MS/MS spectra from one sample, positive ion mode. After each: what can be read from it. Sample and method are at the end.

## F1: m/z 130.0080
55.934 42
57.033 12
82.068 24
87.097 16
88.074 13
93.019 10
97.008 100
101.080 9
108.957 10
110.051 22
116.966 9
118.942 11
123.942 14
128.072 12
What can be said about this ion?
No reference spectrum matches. No formula scored well. Low-mass fragments fit 57.033 C3H5O+. tR 3.2 min.

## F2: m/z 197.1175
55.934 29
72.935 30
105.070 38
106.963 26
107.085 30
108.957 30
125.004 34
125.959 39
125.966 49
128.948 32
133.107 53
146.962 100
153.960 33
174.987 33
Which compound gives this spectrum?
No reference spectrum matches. No formula scored well. Low-mass fragments fit 107.085 C8H11+, 105.070 C8H9+. tR 3.8 min.

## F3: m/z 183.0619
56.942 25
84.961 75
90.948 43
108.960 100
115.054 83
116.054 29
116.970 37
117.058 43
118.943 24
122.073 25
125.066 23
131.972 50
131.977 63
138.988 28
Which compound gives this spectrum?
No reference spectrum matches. No formula scored well. tR 5.9 min.

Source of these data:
Source: Dictyotales
Mass spectrometer: UHPLC-ESI-MS qTof
Study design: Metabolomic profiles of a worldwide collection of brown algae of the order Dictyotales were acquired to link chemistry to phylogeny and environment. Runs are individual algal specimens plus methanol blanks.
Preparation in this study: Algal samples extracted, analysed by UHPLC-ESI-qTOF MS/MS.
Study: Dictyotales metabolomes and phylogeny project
